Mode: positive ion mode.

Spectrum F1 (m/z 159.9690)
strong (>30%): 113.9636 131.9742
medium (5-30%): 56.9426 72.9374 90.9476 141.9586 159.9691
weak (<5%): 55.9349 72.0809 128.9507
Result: Reads as inorganic or metal-containing ion. RT = 21 s

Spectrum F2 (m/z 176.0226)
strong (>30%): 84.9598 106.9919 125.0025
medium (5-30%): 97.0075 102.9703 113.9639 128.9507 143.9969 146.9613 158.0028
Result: Reads as inorganic or metal-containing ion. RT = 21 s

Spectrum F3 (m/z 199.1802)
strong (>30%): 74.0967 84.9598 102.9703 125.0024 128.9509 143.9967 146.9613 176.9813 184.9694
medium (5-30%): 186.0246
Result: Tentative composition C11H23N2O+. A better scan would help confirm this. Much of the strong signal is not assigned to this ion. RT = 22 s

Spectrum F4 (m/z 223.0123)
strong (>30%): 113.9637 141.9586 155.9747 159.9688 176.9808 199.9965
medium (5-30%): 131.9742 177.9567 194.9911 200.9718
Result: Reads as inorganic or metal-containing ion. RT = 86 s

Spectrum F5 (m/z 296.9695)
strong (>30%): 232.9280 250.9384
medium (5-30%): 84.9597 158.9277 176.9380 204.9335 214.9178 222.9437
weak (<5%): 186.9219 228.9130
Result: Reads as inorganic or metal-containing ion. RT = 99 s

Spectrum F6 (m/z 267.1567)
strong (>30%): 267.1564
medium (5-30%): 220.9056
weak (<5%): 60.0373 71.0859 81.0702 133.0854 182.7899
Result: Tentative composition C13H24NaO4+. RT = 132 s

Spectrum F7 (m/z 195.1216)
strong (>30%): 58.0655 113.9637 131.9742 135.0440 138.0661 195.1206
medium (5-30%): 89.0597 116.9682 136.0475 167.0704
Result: Tentative composition C11H16NO2+. What was isolated is the M+1 isotope of that ion. RT = 245 s

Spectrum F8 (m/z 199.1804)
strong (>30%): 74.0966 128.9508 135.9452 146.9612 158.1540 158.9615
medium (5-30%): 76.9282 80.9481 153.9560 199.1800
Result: Tentative composition C11H23N2O+. Much of the strong signal is not assigned to this ion. RT = 261 s

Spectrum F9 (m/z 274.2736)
strong (>30%): 274.2738 [precursor]
medium (5-30%): 80.9480 88.0757 106.0862 256.2632 [C16H34NO+ loss of H2O]
weak (<5%): 70.0653 92.9601 102.0914 158.9213 233.0794
Result: The ion is C16H36NO2+. Class: Fatty Acyls. RT = 270 s

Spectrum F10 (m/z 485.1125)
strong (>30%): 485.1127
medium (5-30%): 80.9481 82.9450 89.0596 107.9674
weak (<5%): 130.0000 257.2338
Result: The ion is C23H21F3N2NaO3S+. Another ion of the same compound would help confirm this. RT = 309 s

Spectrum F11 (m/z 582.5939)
strong (>30%): 281.2946 [C18H37N2+] 282.2782 [C18H36NO+]
medium (5-30%): 283.2843 299.3056 [C18H39N2O+] 537.5376 [C34H69N2O2+ loss of C2H7N]
weak (<5%): 80.9480 300.3093 538.5385
Result: Likely N-[2-(hexadecanoylamino)ethyl]octadecanamide, CCCCCCCCCCCCCCCCCC(=O)NCCNC(=O)CCCCCCCCCCCCCCC or a close isomer (C36H72N2O2, [M+NH4]+). RT = 336 s.
Chance of each structure for C36H72N2O2 [M+NH4]+: N-[2-(hexadecanoylamino)ethyl]octadecanamide, CCCCCCCCCCCCCCCCCC(=O)NCCNC(=O)CCCCCCCCCCCCCCC 0.71 | something else 0.29

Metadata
Source: Leptospira
Acquired on: Q Exactive
Preparation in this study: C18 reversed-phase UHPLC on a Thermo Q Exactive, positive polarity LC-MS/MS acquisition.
Study design: Leptospira was grown in two media (EMJH and a second medium, MM) and sampled after different cultivation times to determine how long cultivation is needed to detect enough molecules by mass spectrometry. Runs include a solvent blank, a standard mix and resuspension samples.
Method: C18 RP-UHPLC Q Exactive positive mode
